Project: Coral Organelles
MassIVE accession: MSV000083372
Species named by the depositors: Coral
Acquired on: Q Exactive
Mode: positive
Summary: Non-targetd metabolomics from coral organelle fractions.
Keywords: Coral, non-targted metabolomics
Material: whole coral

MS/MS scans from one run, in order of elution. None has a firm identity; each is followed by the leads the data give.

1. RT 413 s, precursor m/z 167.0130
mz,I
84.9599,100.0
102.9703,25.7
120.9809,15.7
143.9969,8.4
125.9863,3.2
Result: Likely inorganic or metal-containing ion.

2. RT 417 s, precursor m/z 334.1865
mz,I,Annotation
97.0648,100.0,C6H9O+
113.0598,55.6,C6H9O2+
101.0599,46.7,C5H9O2+
95.0853,29.2,C7H11+
109.0649,27.3,C7H9O+
115.0752,25.4,C6H11O2+
99.0441,24.1,C5H7O2+
111.0805,23.8,C7H11O+
123.0806,22.1,
111.0442,21.0,C6H7O2+
169.0863,19.3,C9H13O3+
149.0599,17.8,C9H9O2+
131.0702,17.7,C6H11O3+
95.0492,15.9,C6H7O+
Result: Ion C15H28NO7+, likely [M+NH4]+ of C15H24O7; structure open.
Possible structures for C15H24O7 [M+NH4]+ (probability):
  CC1(C)OCC(C2OC(C)(C)OC2C2OC(C)(C)OC2=O)O1, p=0.11
  something else, p=0.89

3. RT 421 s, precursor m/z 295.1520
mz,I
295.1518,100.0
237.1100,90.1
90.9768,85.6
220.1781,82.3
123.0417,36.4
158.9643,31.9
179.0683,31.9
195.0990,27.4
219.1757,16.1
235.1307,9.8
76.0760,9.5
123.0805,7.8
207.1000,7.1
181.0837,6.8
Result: Ion formula probably C14H24NaO5+.

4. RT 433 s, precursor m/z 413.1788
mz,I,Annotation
123.0418,100.0,
209.0786,69.5,C9H14NaO4+
223.0940,39.2,C10H16NaO4+
137.0574,37.3,C6H10NaO2+
283.1149,27.2,C12H20NaO6+
413.1791,19.6,C18H30NaO9+ (precursor)
121.0627,11.6,C6H10NaO+
179.0678,11.0,C8H12NaO3+
339.1425,10.7,C15H24NaO7+
251.0895,9.6,C11H16NaO5+
300.8430,7.7,
193.0834,7.3,C9H14NaO3+
167.0680,6.0,C7H12NaO3+
Result: Ion formula probably C18H30NaO9+.

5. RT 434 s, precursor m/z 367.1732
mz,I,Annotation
237.1100,100.0,C11H18NaO4+
123.0417,83.7,
367.1730,62.8,C17H28NaO7+ (precursor)
137.0573,39.8,C6H10NaO2+
121.0624,28.4,C6H10NaO+
179.0684,18.1,C8H12NaO3+
164.0808,16.7,
293.1363,15.9,C14H22NaO5+
193.0834,14.2,C9H14NaO3+
235.1308,12.5,C12H20NaO3+
165.0527,9.9,C7H10NaO3+
181.0843,9.0,C8H14NaO3+
309.1671,6.7,C15H26NaO5+
309.1299,6.3,
Result: Ion C17H28NaO7+, likely [M+Na]+ of C17H28O7; structure open.

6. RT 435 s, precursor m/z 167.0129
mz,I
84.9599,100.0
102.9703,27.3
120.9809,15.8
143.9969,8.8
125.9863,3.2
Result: Likely inorganic or metal-containing ion.

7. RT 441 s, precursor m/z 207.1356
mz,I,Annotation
207.1358,100.0,C11H20NaO2+ (precursor)
149.1326,20.7,C11H17+
80.9480,14.3,
149.0962,4.8,
107.0860,4.2,C8H11+
189.1638,4.2,
133.1009,4.2,C10H13+
119.0852,3.6,C9H11+
121.1009,3.6,C9H13+
147.1168,3.2,C11H15+
83.0997,2.3,
Result: Ion formula probably C11H20NaO2+.

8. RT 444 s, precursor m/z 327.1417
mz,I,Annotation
137.0574,100.0,C6H10NaO2+
123.0417,64.1,
197.0784,63.3,C8H14NaO4+
121.0624,62.0,C6H10NaO+
327.1415,58.2,C14H24NaO7+ (precursor)
164.0809,21.8,
253.1051,13.3,C11H18NaO5+
179.0677,10.9,C8H12NaO3+
125.0211,8.8,C4H6NaO3+
196.0703,6.0,
262.9292,5.7,
181.0479,5.0,C7H10NaO4+
139.0728,4.8,C6H12NaO2+
181.0825,4.0,
Result: Ion C14H24NaO7+, likely [M+Na]+ of C14H24O7; structure open.

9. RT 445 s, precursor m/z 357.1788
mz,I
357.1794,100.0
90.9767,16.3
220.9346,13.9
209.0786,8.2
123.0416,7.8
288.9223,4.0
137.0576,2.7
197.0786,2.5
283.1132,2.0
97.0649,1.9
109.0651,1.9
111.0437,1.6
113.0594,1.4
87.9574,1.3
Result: Ion formula C18H26N2NaO4+; adduct and structure open. This ion alone may not settle the call.

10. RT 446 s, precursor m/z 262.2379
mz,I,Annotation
262.2378,100.0,C14H32NO3+ (precursor)
214.2168,36.6,C13H28NO+
90.9767,15.8,
88.0758,6.5,C4H10NO+
122.0812,6.3,C4H12NO3+
169.0860,5.8,
101.0598,3.8,C5H9O2+
99.0805,3.3,C6H11O+
127.0756,3.0,C7H11O2+
118.0863,2.7,C5H12NO2+
109.0646,2.6,C7H9O+
227.1287,1.7,
244.2286,1.7,
113.0596,1.6,C6H9O2+
Result: Ion formula probably C14H32NO3+.
Possible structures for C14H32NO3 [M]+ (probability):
  CCCCCCCCCC[N+](O)(CCO)CCO (in silico), p=0.14
  something else, p=0.86

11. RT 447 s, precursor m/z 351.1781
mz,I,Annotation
351.1783,100.0,C17H28NaO6+ (precursor)
293.1359,44.7,C14H22NaO5+
123.0416,21.9,
233.1146,17.3,C12H18NaO3+
235.0948,15.0,C11H16NaO4+
237.1106,11.4,C11H18NaO4+
291.1582,10.0,
90.9768,9.8,
179.0679,6.8,C8H12NaO3+
193.0843,5.9,C9H14NaO3+
181.0832,4.7,C8H14NaO3+
291.1257,4.5,
251.1248,4.5,C12H20NaO4+
277.1400,4.5,
Result: Ion C17H28NaO6+, likely [M+Na]+ of C17H28O6; structure open.

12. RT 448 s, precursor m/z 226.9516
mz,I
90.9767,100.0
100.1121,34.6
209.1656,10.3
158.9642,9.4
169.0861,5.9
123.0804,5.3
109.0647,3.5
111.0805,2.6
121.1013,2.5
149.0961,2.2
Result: Likely salt cluster ion: C3H3O6Na4+.

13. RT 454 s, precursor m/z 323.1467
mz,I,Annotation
323.1473,100.0,C15H24NaO6+ (precursor)
265.1048,18.7,C12H18NaO5+
235.1297,10.4,C12H20NaO3+
209.0788,9.2,C9H14NaO4+
123.0419,6.0,
237.1093,5.8,C11H18NaO4+
263.1261,5.2,C13H20NaO4+
193.0838,4.7,C9H14NaO3+
179.1066,4.1,C11H15O2+
179.0686,3.9,C8H12NaO3+
177.0893,3.9,C9H14NaO2+
219.0985,3.6,C11H16NaO3+
277.1414,3.6,C14H22NaO4+
137.0580,3.1,C6H10NaO2+
Result: Ion C15H24NaO6+, likely [M+Na]+ of C15H24O6; structure open.

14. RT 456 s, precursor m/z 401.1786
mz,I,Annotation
123.0417,100.0,
137.0575,71.4,C6H10NaO2+
197.0788,42.1,C8H14NaO4+
211.0940,40.8,C9H16NaO4+
121.0624,26.6,C6H10NaO+
271.1152,26.0,C11H20NaO6+
401.1765,24.2,C17H30NaO9+ (precursor)
179.0678,18.9,C8H12NaO3+
165.0522,8.8,C7H10NaO3+
164.0808,7.5,
239.0896,6.9,C10H16NaO5+
195.1006,6.2,
235.0957,5.6,
189.1748,5.1,
Result: Ion C17H30NaO9+, likely [M+Na]+ of C17H30O9; structure open. This scan alone may not settle the call.

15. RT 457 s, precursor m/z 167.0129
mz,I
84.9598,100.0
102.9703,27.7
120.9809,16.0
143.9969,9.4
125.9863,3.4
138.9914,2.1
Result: Likely inorganic or metal-containing ion.

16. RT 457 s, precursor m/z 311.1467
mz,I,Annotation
311.1464,100.0,C14H24NaO6+ (precursor)
237.1099,59.0,C11H18NaO4+
123.0416,49.1,
181.0836,38.3,C8H14NaO3+
137.0575,16.7,C6H10NaO2+
179.0676,13.7,C8H12NaO3+
193.0835,13.6,C9H14NaO3+
223.0947,9.3,C10H16NaO4+
123.0807,9.0,
195.0989,7.3,C9H16NaO3+
125.0209,7.0,C4H6NaO3+
137.0960,6.3,C9H13O+
253.1048,6.2,C11H18NaO5+
177.0891,6.0,C9H14NaO2+
Result: Ion C14H24NaO6+, likely [M+Na]+ of C14H24O6; structure open.

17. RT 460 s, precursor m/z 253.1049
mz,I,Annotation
123.0417,100.0,
253.1049,54.2,C11H18NaO5+ (precursor)
195.1001,36.3,C9H16NaO3+
179.0684,34.0,C8H12NaO3+
137.0574,32.6,C6H10NaO2+
121.0625,19.7,C6H10NaO+
123.0805,13.8,
107.0857,11.4,C8H11+
115.0755,11.1,C6H11O2+
193.1222,10.0,
151.0755,8.3,C9H11O2+
111.0807,8.0,C7H11O+
135.0801,7.3,C9H11O+
153.0906,5.9,C9H13O2+
Result: Ion C11H18NaO5+, likely [M+Na]+ of C11H18O5; structure open.

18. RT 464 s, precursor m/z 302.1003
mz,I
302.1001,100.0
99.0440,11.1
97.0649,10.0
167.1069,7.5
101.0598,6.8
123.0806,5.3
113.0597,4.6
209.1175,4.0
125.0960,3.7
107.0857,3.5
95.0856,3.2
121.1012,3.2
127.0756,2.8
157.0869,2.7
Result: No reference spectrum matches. Formula candidates: C9H21NO8P+, score 0.48; C14H15F3NO3+, score 0.11. Small ions: 167.1069 C10H15O2+, 127.0756 C7H11O2+, 125.0960 C8H13O+, 121.1012 C9H13+, 113.0597 C6H9O2+, 107.0857 C8H11+, 101.0598 C5H9O2+, 99.0440 C5H7O2+, 97.0649 C6H9O+, 95.0856 C7H11+.

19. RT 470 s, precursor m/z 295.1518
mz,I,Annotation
295.1518,100.0,C14H24NaO5+ (precursor)
90.9767,89.1,
237.1098,74.5,C11H18NaO4+
158.9643,34.3,
123.0417,32.2,
195.0993,30.2,C9H16NaO3+
179.0682,27.6,C8H12NaO3+
181.0836,10.3,C8H14NaO3+
123.0806,10.1,
226.9519,6.8,
221.1166,6.1,C13H17O3+
207.0992,5.9,C10H16NaO3+
235.1313,5.5,C12H20NaO3+
237.1467,5.3,C12H22NaO3+
Result: Ion formula probably C14H24NaO5+.

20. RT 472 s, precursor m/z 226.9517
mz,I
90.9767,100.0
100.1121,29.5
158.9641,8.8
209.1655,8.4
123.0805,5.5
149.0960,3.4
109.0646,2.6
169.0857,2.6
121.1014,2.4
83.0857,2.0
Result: Likely salt cluster ion: C3H3O6Na4+.

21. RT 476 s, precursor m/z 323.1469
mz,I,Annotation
323.1471,100.0,C15H24NaO6+ (precursor)
265.1051,25.0,C12H18NaO5+
235.1312,15.0,C12H20NaO3+
237.1100,8.9,C11H18NaO4+
209.0785,7.0,C9H14NaO4+
123.0417,6.8,
193.0829,6.5,C9H14NaO3+
137.0579,4.7,C6H10NaO2+
219.1000,3.2,C11H16NaO3+
263.1263,3.2,C13H20NaO4+
177.0889,3.0,C9H14NaO2+
191.0691,3.0,
83.0493,2.9,C5H7O+
97.0645,2.6,C6H9O+
Result: Ion C15H24NaO6+, likely [M+Na]+ of C15H24O6; structure open.

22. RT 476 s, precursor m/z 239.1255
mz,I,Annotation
239.1255,100.0,C11H20NaO4+ (precursor)
123.0805,69.4,
89.0598,41.2,C4H9O2+
181.0844,20.6,C8H14NaO3+
133.0858,18.7,C6H13O3+
123.0420,16.1,
163.1129,12.6,
179.1062,11.6,C11H15O2+
193.1221,10.6,
221.1540,10.1,
121.1013,10.1,C9H13+
165.0892,9.6,C8H14NaO2+
113.0595,9.1,C6H9O2+
221.1165,8.6,
Result: Ion formula probably C11H20NaO4+. The call may need more than this one scan.

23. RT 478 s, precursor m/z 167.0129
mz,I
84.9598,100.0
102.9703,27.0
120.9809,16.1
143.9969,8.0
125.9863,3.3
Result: Likely inorganic or metal-containing ion.

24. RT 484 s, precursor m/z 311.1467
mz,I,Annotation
311.1465,100.0,C14H24NaO6+ (precursor)
123.0416,53.3,
237.1099,48.5,C11H18NaO4+
181.0834,33.2,C8H14NaO3+
137.0571,18.1,C6H10NaO2+
179.0684,15.4,C8H12NaO3+
193.0839,15.0,C9H14NaO3+
123.0804,9.4,
253.1055,8.5,C11H18NaO5+
125.0210,8.2,C4H6NaO3+
223.0944,8.1,C10H16NaO4+
121.0626,8.0,C6H10NaO+
175.0342,7.6,
195.0999,6.6,C9H16NaO3+
Result: Ion C14H24NaO6+, likely [M+Na]+ of C14H24O6; structure open.

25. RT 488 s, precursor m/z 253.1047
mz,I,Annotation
123.0417,100.0,
253.1048,57.0,C11H18NaO5+ (precursor)
137.0576,36.5,C6H10NaO2+
195.0998,33.1,C9H16NaO3+
179.0675,29.1,C8H12NaO3+
121.0626,18.6,C6H10NaO+
123.0799,18.4,
137.0960,9.4,C9H13O+
115.0756,9.3,C6H11O2+
125.0213,8.6,C4H6NaO3+
135.0806,8.4,C9H11O+
107.0852,7.5,C8H11+
153.0905,6.6,C9H13O2+
177.0908,6.3,C11H13O2+
Result: Ion C11H18NaO5+, likely [M+Na]+ of C11H18O5; structure open.

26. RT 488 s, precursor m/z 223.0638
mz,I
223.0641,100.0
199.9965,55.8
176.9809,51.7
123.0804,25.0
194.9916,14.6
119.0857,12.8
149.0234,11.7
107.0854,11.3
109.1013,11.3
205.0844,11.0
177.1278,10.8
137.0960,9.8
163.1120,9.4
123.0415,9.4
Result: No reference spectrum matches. No confident formula. Small ions: 119.0857 C9H11+, 107.0854 C8H11+.

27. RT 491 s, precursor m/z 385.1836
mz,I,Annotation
123.0417,100.0,
385.1820,66.0,C17H30NaO8+ (precursor)
137.0573,52.0,C6H10NaO2+
197.0786,38.7,C8H14NaO4+
237.1091,32.2,C11H18NaO4+
311.1460,21.5,C14H24NaO6+
255.1203,18.7,C11H20NaO5+
179.0679,16.5,C8H12NaO3+
181.0833,16.4,C8H14NaO3+
121.0626,13.7,C6H10NaO+
177.0886,12.6,C9H14NaO2+
193.0825,11.0,
195.0991,10.4,C9H16NaO3+
211.0929,9.9,
Result: Ion formula probably C17H30NaO8+.

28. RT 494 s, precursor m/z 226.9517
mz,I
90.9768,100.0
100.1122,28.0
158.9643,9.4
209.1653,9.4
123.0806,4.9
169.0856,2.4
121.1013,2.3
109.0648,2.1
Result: Likely salt cluster ion: C3H3O6Na4+.

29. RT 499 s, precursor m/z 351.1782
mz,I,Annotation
351.1778,100.0,C17H28NaO6+ (precursor)
293.1364,51.1,C14H22NaO5+
123.0416,18.0,
235.0942,15.7,C11H16NaO4+
233.1152,14.4,C12H18NaO3+
277.1429,13.8,C16H21O4+
291.1575,12.2,C15H24NaO4+
237.1096,11.0,C11H18NaO4+
293.1692,6.8,
217.1216,6.8,C14H17O2+
193.0836,6.8,C9H14NaO3+
123.0798,5.3,
259.1324,5.2,C16H19O3+
137.0579,5.1,C6H10NaO2+
Result: Ion C17H28NaO6+, likely [M+Na]+ of C17H28O6; structure open. This scan alone may not settle the call.
